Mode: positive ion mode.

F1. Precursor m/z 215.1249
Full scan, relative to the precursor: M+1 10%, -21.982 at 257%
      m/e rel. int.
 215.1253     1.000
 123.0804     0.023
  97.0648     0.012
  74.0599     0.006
Ion formula probably C9H20NaO4+. This ion alone may not settle the call. It comes off at 5.1 min.

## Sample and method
Source: Mus musculus
Mass spectrometer: Thermo Exactive Plus Orbitrap
Material: bone marrow-derived macrophages
Time: 9 h
Genotype: wild type
Method: HILIC, positive mode
Treatment: LPS
Sample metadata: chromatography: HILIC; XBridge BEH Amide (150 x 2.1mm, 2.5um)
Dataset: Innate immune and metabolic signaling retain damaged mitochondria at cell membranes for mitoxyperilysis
